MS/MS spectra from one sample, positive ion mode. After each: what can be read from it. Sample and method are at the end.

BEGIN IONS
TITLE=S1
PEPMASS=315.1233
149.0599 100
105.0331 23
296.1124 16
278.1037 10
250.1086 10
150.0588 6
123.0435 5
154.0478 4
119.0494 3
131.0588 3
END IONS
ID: [M+H]+ of C18H18O5; best candidate, uncertain: Diethylene glycol dibenzoate, O=C(OCCOCCOC(=O)c1ccccc1)c1ccccc1. Estimated probability 0.59. Observed at 38 s.
Chance of each structure for C18H18O5 [M+H]+: 0.59 Diethylene glycol dibenzoate, O=C(OCCOCCOC(=O)c1ccccc1)c1ccccc1; 0.07 2,2'-[Oxybis(2,1-ethanediyloxy)]dibenzaldehyde, O=Cc1ccccc1OCCOCCOc1ccccc1C=O; 0.34 something else
Peak formulas, by exact mass: 149.0599 = C9H9O2+ (C9H10O3 lost); 123.0435 = C7H7O2+ (C11H12O3 lost); 105.0331 = C7H5O+

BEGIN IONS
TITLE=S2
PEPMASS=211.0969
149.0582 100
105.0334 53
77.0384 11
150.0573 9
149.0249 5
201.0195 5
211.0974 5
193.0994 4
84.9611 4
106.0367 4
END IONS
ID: The ion is C11H15O4+. A better scan would help confirm this. Much of the strong signal is not assigned to this ion. Observed at 41 s.

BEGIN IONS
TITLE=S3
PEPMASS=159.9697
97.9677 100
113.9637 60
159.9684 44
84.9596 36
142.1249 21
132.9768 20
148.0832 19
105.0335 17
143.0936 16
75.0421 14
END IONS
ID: Best ion formula, uncertain: C4H2NO4S+. A better scan would help confirm this. Observed at 42 s.

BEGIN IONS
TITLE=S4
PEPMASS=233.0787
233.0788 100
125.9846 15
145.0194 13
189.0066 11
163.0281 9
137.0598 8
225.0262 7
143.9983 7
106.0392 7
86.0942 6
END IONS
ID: The ion is C11H14NaO4+. Another ion of the same compound would help confirm this. Observed at 43 s.

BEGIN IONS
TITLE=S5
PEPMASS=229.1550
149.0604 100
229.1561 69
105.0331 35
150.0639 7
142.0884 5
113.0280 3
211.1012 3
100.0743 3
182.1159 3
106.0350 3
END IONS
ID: Best ion formula, uncertain: C11H21N2O3+. Another ion of the same compound would help confirm this. Observed at 46 s.

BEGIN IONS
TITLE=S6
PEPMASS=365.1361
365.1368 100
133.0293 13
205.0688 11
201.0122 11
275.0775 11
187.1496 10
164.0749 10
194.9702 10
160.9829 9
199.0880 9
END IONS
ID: Best ion formula, uncertain: C20H22NaO5+. A better scan would help confirm this. Observed at 52 s.

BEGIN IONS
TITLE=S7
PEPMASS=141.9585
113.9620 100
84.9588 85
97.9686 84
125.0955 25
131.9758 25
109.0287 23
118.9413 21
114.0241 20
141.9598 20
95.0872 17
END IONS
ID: Losses from the precursor: CO2 to 97.9686. Formula: undetermined. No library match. Observed at 53 s.

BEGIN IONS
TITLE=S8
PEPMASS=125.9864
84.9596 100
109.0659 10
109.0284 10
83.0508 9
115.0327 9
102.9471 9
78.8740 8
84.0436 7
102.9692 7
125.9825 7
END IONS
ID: Reads as inorganic or metal-containing ion. Estimated probability 0.80. Observed at 55 s.

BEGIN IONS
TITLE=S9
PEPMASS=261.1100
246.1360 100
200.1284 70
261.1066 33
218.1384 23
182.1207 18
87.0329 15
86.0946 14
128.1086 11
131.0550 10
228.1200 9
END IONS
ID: Formula: undetermined. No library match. Observed at 56 s.

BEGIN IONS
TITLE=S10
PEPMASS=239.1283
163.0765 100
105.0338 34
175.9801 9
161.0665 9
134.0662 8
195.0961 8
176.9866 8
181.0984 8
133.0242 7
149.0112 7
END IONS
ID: Best ion formula, uncertain: C13H19O4+. A better scan would help confirm this. Observed at 59 s.

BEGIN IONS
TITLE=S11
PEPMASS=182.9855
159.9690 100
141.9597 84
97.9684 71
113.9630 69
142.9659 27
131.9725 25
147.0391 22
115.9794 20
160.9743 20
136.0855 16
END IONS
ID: Reads as inorganic or metal-containing ion. Estimated probability 0.65. Observed at 61 s.

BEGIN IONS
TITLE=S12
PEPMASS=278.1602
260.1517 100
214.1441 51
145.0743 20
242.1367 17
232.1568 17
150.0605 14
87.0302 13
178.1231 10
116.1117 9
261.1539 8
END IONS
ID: Best ion formula, uncertain: C12H24NO6+. Observed at 65 s.

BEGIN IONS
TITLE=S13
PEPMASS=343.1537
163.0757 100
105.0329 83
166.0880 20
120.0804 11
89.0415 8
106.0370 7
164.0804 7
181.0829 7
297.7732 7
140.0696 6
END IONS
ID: Small ions: 120.0804 C8H10N+. Formula: undetermined. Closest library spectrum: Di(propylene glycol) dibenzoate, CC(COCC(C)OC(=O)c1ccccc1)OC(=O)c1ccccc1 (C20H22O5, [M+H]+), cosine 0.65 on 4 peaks; too weak to name it. Observed at 68 s.

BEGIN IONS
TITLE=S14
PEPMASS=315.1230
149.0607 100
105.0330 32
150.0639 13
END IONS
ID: Best ion formula, uncertain: C18H19O5+. Another ion of the same compound would help confirm this. Observed at 70 s.

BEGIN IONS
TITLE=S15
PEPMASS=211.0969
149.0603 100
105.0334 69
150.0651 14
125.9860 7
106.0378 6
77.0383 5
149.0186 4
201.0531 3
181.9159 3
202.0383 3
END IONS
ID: Likely 2-(2-Hydroxyethoxy)ethyl benzoate, O=C(OCCOCCO)c1ccccc1 (C11H14O4, [M+H]+). Class: Benzene and substituted derivatives. A better scan would help confirm this. Estimated probability 0.77. Observed at 74 s.
Chance of each structure for C11H14O4 [M+H]+: 0.77 2-(2-Hydroxyethoxy)ethyl benzoate, O=C(OCCOCCO)c1ccccc1; 0.23 something else
Peak formulas, by exact mass: 149.0603 = C9H9O2+ (*CCOC(=O)c1ccccc1); 105.0334 = C7H5O+ benzoyl; 77.0383 = C6H5+ phenyl

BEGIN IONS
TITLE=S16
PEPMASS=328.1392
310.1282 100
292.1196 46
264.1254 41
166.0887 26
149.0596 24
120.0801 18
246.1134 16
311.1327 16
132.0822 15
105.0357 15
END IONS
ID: Ion C15H22NO7+, likely [M+H]+ of C15H21NO7; structure open. Observed at 75 s.

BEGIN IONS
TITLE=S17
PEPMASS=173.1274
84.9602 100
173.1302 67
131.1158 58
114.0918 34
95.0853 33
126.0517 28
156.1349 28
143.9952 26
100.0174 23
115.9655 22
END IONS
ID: Losses from the precursor: C2H2O to 131.1158. Small ions: 114.0918 C6H12NO+, 95.0853 C7H11+. Formula: undetermined. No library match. Observed at 75 s.

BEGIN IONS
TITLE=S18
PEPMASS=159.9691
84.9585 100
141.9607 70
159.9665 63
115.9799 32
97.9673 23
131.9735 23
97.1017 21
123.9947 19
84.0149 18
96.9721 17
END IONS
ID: Reads as inorganic or metal-containing ion. A better scan would help confirm this. Estimated probability 0.78. Observed at 77 s.

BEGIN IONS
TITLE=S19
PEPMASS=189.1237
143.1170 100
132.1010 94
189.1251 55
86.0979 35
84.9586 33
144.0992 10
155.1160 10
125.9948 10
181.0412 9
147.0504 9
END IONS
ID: Losses from the precursor: CH2O2 to 143.1170. Formula: undetermined. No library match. Observed at 79 s.

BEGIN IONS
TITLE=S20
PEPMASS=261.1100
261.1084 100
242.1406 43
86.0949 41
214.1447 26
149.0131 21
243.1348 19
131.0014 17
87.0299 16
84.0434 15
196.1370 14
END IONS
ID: Formula: undetermined. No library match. Observed at 80 s.

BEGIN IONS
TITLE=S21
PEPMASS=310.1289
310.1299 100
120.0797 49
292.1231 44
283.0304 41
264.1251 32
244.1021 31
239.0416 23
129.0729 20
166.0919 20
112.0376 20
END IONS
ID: Best ion formula, uncertain: C15H20NO6+. Observed at 82 s.

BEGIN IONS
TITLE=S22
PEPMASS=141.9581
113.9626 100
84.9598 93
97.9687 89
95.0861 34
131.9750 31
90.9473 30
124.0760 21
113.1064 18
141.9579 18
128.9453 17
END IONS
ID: Losses from the precursor: CO to 113.9626, CO2 to 97.9687. Formula: undetermined. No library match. Observed at 83 s.

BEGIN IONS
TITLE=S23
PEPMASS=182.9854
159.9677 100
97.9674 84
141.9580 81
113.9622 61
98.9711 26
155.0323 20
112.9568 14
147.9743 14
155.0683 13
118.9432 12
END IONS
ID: Reads as inorganic or metal-containing ion. Estimated probability 0.65. Observed at 91 s.

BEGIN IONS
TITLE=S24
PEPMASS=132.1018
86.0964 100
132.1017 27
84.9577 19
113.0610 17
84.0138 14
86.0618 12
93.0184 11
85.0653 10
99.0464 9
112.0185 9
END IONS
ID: Ion C6H14NO2+, likely [M+H]+ of C6H13NO2; structure open. Class: Carboxylic acids and derivatives. A better scan would help confirm this. Estimated probability 0.92. Observed at 92 s.
Chance of each structure for C6H13NO2 [M+H]+: 0.43 Leucine, CC(C)CC(N)C(=O)O; 0.07 Isoleucine, CCC(C)C(N)C(=O)O; 0.50 something else
Peak formulas, by exact mass: 132.1017 = C6H14NO2+ precursor; 86.0964 = C5H12N+ (CH2O2 lost); 85.0653 = C5H9O+ (CH5NO lost)

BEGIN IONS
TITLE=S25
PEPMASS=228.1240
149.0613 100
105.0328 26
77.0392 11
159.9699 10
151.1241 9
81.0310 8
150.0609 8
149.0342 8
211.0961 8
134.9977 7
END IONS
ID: The ion is C11H18NO4+. A better scan would help confirm this. Much of the strong signal is not assigned to this ion. Observed at 92 s.

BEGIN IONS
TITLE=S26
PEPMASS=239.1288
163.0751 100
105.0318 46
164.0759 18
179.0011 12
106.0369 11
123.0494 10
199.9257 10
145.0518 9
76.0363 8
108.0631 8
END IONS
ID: Ion C13H19O4+, likely [M+H]+ of C13H18O4; structure open. Much of the strong signal is not assigned to this ion. Observed at 93 s.

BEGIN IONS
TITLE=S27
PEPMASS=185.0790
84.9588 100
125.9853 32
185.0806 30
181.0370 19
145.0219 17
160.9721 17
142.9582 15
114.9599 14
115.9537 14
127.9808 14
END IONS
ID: Best ion formula, uncertain: C7H14NaO4+. The call may need more than this one scan. Much of the strong signal is not assigned to this ion. Observed at 95 s.

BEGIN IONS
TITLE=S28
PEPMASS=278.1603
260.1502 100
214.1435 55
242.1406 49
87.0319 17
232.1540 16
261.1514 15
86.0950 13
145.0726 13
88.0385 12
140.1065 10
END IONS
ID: Best ion formula, uncertain: C12H24NO6+. A better scan would help confirm this. Estimated probability 0.81. Observed at 99 s.
Peak formulas, by exact mass: 260.1502 = C12H22NO5+ (H2O lost); 232.1540 = C11H22NO4+ (CH2O2 lost); 214.1435 = C11H20NO3+ (CH2O2 + H2O lost); 140.1065 = C8H14NO+ (C4H10O5 lost); 88.0385 = C3H6NO2+ (C9H18O4 lost)

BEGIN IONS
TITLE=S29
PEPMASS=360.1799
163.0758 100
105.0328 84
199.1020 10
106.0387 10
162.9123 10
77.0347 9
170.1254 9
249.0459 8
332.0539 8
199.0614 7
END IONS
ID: Best ion formula, uncertain: C20H26NO5+. Estimated probability 0.80. Observed at 99 s.
Peak formulas, by exact mass: 163.0758 = C10H11O2+ (C10H15NO3 lost); 105.0328 = C7H5O+

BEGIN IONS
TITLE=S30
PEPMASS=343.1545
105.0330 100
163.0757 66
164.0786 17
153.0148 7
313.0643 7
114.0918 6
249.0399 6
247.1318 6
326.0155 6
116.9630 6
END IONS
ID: Likely Di(propylene glycol) dibenzoate, CC(COCC(C)OC(=O)c1ccccc1)OC(=O)c1ccccc1 or a close isomer (C20H22O5, [M+H]+). Class: Benzene and substituted derivatives. Estimated probability 0.75. Observed at 102 s.
Chance of each structure for C20H22O5 [M+H]+: 0.43 Di(propylene glycol) dibenzoate, CC(COCC(C)OC(=O)c1ccccc1)OC(=O)c1ccccc1; 0.12 3-(2-benzoyloxypropoxy)propyl benzoate, CC(COCCCOC(=O)c1ccccc1)OC(=O)c1ccccc1; 0.10 2-(2-benzoyloxypropoxy)propyl benzoate, CC(COC(=O)c1ccccc1)OCC(C)OC(=O)c1ccccc1; 0.35 something else
Peak formulas, by exact mass: 247.1318 = C15H19O3+ (C5H4O2 lost); 163.0757 = C10H11O2+ (C10H12O3 lost); 105.0330 = C7H5O+

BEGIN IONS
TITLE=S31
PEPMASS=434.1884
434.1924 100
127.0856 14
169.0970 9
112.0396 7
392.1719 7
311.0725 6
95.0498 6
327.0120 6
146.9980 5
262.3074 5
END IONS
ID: Small ions: 169.0970 C8H13N2O2+, 112.0396 C5H6NO2+, 95.0498 C6H7O+. Formula: undetermined. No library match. Observed at 103 s.

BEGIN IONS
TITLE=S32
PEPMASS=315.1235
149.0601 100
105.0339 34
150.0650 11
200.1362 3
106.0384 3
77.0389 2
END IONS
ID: Best ion formula, uncertain: C18H19O5+. Another ion of the same compound would help confirm this. Estimated probability 0.58. Observed at 104 s.
Peak formulas, by exact mass: 149.0601 = C9H9O2+ (C9H10O3 lost); 105.0339 = C7H5O+

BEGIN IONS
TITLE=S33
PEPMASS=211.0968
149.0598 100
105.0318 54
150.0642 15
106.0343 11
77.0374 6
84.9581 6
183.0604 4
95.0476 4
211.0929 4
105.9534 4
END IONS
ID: Likely 2-(2-Hydroxyethoxy)ethyl benzoate, O=C(OCCOCCO)c1ccccc1 (C11H14O4, [M+H]+). Class: Benzene and substituted derivatives. A better scan would help confirm this. Estimated probability 0.77. Observed at 105 s.
Chance of each structure for C11H14O4 [M+H]+: 0.77 2-(2-Hydroxyethoxy)ethyl benzoate, O=C(OCCOCCO)c1ccccc1; 0.23 something else
Peak formulas, by exact mass: 149.0598 = C9H9O2+ (*CCOC(=O)c1ccccc1)

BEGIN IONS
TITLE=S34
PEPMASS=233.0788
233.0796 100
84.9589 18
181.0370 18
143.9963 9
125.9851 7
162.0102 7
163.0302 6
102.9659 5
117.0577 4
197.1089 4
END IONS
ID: The ion is C11H14NaO4+. Another ion of the same compound would help confirm this. Observed at 107 s.

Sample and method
Source: Homo sapiens
MS platform: maXis
Preparation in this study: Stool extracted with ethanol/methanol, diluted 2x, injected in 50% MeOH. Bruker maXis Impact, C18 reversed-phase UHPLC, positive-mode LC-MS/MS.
Extract: 90% EtOH
Clinical group: vaginal birth
Treatment: antibiotic use within <1 month
Material: stool
Data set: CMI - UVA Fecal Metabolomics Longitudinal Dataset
Keywords: CMI, GNPS, Fecal, Metabolomics
